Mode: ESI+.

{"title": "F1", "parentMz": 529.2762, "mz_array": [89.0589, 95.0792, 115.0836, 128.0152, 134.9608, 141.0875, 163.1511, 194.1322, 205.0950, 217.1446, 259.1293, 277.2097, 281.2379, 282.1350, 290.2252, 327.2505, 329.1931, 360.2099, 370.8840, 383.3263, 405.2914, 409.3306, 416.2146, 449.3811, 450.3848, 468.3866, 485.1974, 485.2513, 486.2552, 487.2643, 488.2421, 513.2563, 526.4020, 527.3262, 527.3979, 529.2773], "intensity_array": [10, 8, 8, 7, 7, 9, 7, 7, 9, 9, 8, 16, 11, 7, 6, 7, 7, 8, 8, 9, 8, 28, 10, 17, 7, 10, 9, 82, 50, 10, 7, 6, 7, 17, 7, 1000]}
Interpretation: Ion formula probably C28H42NaO8+. Retention 434 s.
Peak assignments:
141.0875 = C6H14NaO2+
217.1446 = C11H21O4+
259.1293 = C14H20NaO3+
487.2643 = C26H40NaO7+ (loss of C2H2O)
529.2773 = C28H42NaO8+ (precursor)

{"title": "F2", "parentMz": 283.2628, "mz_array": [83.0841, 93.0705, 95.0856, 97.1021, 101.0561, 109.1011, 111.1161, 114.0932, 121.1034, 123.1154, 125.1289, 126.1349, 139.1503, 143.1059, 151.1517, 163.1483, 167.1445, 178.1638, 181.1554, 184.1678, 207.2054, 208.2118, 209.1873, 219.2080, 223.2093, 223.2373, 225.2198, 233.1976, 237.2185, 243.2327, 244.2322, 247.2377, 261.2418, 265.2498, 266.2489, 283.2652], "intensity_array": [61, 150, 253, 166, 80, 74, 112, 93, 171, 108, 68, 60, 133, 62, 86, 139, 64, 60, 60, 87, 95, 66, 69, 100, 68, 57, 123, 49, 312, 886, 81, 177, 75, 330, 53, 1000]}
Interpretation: Tentatively the lipid FA 16:1 ethyl ester (C18H34O2, [M+H]+). A better scan would help confirm this. Retention 435 s.
Peak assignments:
93.0705 = C7H9+
95.0856 = C7H11+
97.1021 = C7H13+
109.1011 = C8H13+
111.1161 = C8H15+
143.1059 = C8H15O2+
225.2198 = C15H29O+ (loss of C3H6O)
243.2327 = C15H31O2+ (loss of C3H4)
283.2652 = C18H35O2+ (precursor)

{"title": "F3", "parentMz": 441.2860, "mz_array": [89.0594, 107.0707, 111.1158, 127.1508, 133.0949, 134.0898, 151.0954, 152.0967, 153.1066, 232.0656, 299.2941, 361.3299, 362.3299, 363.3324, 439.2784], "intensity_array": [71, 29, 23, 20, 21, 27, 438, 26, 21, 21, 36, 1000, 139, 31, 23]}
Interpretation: Tentatively 2-[2-(2-pentadecoxyethoxy)ethoxy]ethyl hydrogen sulfate, CCCCCCCCCCCCCCCOCCOCCOCCOS(=O)(=O)O or a related isomer (C21H44O7S, [M+H]+). Likely class: Organic sulfuric acids and derivatives. Retention 436 s.
Candidates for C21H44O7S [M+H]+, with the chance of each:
0.61 2-[2-(2-pentadecoxyethoxy)ethoxy]ethyl hydrogen sulfate, CCCCCCCCCCCCCCCOCCOCCOCCOS(=O)(=O)O
0.39 none of these
Peak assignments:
89.0594 = C4H9O2+
151.0954 = C6H15O4+
361.3299 = C21H45O4+ (loss of SO3)

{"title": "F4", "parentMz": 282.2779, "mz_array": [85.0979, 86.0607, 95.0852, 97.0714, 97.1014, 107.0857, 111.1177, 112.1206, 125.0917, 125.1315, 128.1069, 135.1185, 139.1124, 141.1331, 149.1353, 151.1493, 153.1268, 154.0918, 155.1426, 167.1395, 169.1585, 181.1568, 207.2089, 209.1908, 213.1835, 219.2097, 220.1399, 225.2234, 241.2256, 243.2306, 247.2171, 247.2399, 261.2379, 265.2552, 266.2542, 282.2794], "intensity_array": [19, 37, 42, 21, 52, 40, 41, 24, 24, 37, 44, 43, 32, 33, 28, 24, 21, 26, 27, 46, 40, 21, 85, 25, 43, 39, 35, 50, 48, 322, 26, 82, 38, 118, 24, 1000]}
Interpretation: Ion formula C18H36NO+; adduct and structure open. A better scan would help confirm this. Retention 436 s.

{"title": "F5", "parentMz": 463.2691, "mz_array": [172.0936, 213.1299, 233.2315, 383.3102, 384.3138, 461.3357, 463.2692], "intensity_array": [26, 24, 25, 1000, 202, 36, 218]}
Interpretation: Tentatively 2-[2-(2-pentadecoxyethoxy)ethoxy]ethyl hydrogen sulfate, CCCCCCCCCCCCCCCOCCOCCOCCOS(=O)(=O)O or a related isomer (C21H44O7S, [M+Na]+). Retention 438 s.
Candidates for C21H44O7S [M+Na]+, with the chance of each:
0.69 2-[2-(2-pentadecoxyethoxy)ethoxy]ethyl hydrogen sulfate, CCCCCCCCCCCCCCCOCCOCCOCCOS(=O)(=O)O
0.31 none of these
Peak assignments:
383.3102 = C21H44NaO4+ (loss of SO3)
463.2692 = C21H44NaO7S+ (precursor)

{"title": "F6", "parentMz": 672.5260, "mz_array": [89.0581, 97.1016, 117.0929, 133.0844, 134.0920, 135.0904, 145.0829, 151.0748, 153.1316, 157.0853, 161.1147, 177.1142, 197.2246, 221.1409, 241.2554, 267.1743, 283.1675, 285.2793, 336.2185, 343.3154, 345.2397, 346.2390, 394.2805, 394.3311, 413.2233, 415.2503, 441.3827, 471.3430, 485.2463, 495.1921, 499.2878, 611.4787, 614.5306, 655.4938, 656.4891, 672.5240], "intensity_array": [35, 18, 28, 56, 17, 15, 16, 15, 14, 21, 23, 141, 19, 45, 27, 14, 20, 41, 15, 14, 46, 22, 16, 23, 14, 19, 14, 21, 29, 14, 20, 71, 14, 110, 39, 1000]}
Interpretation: Ion formula probably C34H74NO11+. Retention 438 s.
Peak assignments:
97.1016 = C7H13+
151.0748 = C9H11O2+
157.0853 = C8H13O3+
267.1743 = C19H23O+
283.1675 = C19H23O2+
285.2793 = C18H37O2+
336.2185 = C19H30NO4+
345.2397 = C22H33O3+
346.2390 = C21H32NO3+
415.2503 = C18H39O10+
655.4938 = C34H71O11+ (loss of NH3)
656.4891 = C33H70NO11+ (loss of CH4)
672.5240 = C34H74NO11+ (precursor)

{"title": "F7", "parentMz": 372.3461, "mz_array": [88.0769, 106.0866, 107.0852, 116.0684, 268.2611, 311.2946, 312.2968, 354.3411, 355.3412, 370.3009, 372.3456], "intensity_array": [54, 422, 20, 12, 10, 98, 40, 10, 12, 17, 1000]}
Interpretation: Tentatively N,N-bis(2-hydroxyethyl)octadecanamide, CCCCCCCCCCCCCCCCCC(=O)N(CCO)CCO or a related isomer (C22H45NO3, [M+H]+). Retention 439 s.
Candidates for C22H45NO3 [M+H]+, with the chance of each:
0.70 N,N-bis(2-hydroxyethyl)octadecanamide, CCCCCCCCCCCCCCCCCC(=O)N(CCO)CCO
0.30 none of these
Peak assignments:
88.0769 = C4H10NO+
106.0866 = C4H12NO2+
107.0852 = C8H11+
311.2946 = C20H39O2+ (loss of C2H7NO)
372.3456 = C22H46NO3+ (precursor)

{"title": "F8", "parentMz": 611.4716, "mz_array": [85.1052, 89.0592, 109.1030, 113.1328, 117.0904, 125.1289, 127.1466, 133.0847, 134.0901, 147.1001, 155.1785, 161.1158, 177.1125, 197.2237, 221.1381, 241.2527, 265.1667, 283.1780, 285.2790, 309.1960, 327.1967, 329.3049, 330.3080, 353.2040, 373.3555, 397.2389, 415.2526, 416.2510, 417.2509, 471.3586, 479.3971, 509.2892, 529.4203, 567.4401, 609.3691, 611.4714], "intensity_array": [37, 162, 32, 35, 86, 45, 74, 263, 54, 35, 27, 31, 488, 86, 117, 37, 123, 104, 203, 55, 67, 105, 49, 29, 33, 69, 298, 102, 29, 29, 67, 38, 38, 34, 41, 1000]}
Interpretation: Tentatively CCCCCCCCCCCCCCOCCOCCOCCOCCOCCOCCOCCOCCOCCO or a related isomer (C32H66O10, [M+H]+). Likely class: Organooxygen compounds. Retention 439 s.
Candidates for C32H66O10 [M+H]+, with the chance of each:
0.69 CCCCCCCCCCCCCCOCCOCCOCCOCCOCCOCCOCCOCCOCCO
0.31 none of these
Peak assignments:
89.0592 = C4H9O2+
113.1328 = C8H17+
117.0904 = C6H13O2+
133.0847 = C6H13O3+
155.1785 = C11H23+
177.1125 = C8H17O4+
221.1381 = C10H21O5+
241.2527 = C16H33O+
265.1667 = C12H25O6+
285.2790 = C18H37O2+
329.3049 = C20H41O3+
415.2526 = C18H39O10+
479.3971 = C26H55O7+
611.4714 = C32H67O10+ (precursor)

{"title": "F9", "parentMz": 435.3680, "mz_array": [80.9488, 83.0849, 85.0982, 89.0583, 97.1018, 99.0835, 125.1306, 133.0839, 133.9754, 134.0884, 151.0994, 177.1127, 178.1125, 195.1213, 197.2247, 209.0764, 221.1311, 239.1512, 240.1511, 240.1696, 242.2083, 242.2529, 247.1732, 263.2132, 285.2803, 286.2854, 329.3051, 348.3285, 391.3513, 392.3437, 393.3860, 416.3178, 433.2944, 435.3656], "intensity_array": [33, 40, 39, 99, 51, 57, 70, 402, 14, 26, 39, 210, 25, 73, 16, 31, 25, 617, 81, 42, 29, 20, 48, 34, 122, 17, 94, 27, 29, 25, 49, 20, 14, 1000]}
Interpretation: Ion formula C24H51O6+; adduct and structure open. A better scan would help confirm this. Retention 443 s.

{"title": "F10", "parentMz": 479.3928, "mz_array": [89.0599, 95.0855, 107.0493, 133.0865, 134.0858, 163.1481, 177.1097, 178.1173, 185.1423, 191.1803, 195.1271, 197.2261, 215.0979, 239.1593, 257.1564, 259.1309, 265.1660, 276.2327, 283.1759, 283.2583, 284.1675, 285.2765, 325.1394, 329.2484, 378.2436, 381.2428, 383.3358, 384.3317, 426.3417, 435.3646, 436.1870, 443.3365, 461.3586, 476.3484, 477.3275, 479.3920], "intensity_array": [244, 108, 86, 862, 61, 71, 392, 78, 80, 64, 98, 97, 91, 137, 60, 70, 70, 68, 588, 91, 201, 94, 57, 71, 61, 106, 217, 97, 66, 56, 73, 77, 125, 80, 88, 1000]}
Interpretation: Ion C26H55O7+, likely [M+H]+ of C26H54O7; structure open. Retention 445 s.
Candidates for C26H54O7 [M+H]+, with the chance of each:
0.38 3,6,9,12,15,18-Hexaoxadotriacontan-1-ol, CCCCCCCCCCCCCCOCCOCCOCCOCCOCCOCCO
0.07 CCCCCCCCCCOCCOCCOCCOCCOCCOCCCCCCO
0.05 CC(C)(C)OCCCCCCCCCCCCOCCOCCOCCOCCOCCO
0.04 CCCCCCCCCCCCCCC(O)COCCOCCOCCOCCOCCO
0.46 none of these
Peak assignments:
95.0855 = C7H11+
107.0493 = C7H7O+
163.1481 = C12H19+
191.1803 = C14H23+
197.2261 = C14H29+
265.1660 = C12H25O6+
283.1759 = C12H27O7+
285.2765 = C18H37O2+
435.3646 = C24H51O6+ (loss of C2H4O)
479.3920 = C26H55O7+ (precursor)

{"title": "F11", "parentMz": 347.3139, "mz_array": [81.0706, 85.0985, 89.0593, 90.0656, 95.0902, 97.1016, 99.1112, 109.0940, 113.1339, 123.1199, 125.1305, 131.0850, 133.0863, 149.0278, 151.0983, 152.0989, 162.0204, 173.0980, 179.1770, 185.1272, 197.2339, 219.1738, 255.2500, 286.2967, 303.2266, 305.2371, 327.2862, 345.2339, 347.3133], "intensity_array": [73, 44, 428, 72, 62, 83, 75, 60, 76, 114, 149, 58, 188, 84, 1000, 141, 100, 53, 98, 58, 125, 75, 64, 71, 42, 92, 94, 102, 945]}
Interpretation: Ion C20H43O4+, likely [M+H]+ of C20H42O4; structure open. Retention 445 s.

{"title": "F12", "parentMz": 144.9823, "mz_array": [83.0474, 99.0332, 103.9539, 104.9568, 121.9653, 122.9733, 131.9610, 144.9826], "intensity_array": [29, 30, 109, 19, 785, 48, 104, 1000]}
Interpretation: Reads as inorganic or metal-containing ion. Retention 446 s.

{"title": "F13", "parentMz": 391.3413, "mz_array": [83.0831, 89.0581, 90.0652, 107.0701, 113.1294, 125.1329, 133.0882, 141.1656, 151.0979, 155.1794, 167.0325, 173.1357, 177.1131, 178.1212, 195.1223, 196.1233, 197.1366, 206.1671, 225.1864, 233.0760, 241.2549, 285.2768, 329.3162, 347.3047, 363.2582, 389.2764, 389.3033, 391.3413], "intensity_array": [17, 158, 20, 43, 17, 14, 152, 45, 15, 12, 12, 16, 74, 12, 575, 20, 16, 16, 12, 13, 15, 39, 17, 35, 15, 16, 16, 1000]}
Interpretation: Ion C22H47O5+, likely [M+H]+ of C22H46O5; structure open. A better scan would help confirm this. Retention 446 s.
Candidates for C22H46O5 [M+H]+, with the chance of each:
0.47 2-[2-[2-(2-tetradecoxyethoxy)ethoxy]ethoxy]ethanol, CCCCCCCCCCCCCCOCCOCCOCCOCCO
0.53 none of these
Peak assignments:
107.0701 = C4H11O3+
195.1223 = C8H19O5+
285.2768 = C18H37O2+
391.3413 = C22H47O5+ (precursor)

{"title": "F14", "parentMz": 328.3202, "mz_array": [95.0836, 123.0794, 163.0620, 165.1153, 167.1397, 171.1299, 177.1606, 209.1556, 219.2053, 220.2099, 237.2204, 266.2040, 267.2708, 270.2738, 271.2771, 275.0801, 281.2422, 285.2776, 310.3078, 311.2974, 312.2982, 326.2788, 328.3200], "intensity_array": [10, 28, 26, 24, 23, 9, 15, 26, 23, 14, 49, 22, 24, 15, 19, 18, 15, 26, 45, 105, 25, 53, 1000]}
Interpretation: Ion C20H42NO2+, likely [M+H]+ of C20H41NO2; structure open. Retention 449 s.

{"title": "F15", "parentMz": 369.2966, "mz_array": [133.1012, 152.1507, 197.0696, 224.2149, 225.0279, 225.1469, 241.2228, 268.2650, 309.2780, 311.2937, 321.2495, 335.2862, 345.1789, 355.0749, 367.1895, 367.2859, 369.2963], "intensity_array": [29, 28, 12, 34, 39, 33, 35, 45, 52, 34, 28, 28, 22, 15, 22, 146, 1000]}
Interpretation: Precursor loses C2H4O2 to 309.2780. Low-mass fragments fit 133.1012 C10H13+. Retention 449 s.

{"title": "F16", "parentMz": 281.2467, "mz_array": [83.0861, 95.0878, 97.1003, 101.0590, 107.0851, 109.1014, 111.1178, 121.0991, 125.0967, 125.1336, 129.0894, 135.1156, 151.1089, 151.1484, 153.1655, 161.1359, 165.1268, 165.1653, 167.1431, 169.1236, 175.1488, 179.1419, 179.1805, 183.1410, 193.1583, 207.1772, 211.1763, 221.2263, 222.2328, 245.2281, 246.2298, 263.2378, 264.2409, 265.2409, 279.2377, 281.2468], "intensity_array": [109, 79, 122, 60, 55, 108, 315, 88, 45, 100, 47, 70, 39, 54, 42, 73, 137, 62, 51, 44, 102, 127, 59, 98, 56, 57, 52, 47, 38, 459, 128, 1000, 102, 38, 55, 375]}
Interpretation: Ion C18H33O2+, likely [M+H]+ of C18H32O2; structure open. Retention 450 s.
Peak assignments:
83.0861 = C6H11+
97.1003 = C7H13+
101.0590 = C5H9O2+
107.0851 = C8H11+
109.1014 = C8H13+
111.1178 = C8H15+
125.0967 = C8H13O+
125.1336 = C9H17+
135.1156 = C10H15+
151.1484 = C11H19+
165.1268 = C11H17O+
167.1431 = C11H19O+
169.1236 = C10H17O2+
179.1419 = C12H19O+
179.1805 = C13H23+
193.1583 = C13H21O+ (loss of C5H12O)
221.2263 = C16H29+ (loss of C2H4O2)
245.2281 = C18H29+ (loss of 2 H2O)
263.2378 = C18H31O+ (loss of H2O)
281.2468 = C18H33O2+ (precursor)

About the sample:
Source: Homo sapiens
Acquired on: maXis
Study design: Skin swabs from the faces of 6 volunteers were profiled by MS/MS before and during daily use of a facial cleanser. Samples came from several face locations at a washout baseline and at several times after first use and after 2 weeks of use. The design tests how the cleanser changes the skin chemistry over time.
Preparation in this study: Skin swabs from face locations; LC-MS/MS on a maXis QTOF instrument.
Run details: material: facial skin swab; time: day 14, 0 hours after use; treatment: Colgate facial cleanser
Study: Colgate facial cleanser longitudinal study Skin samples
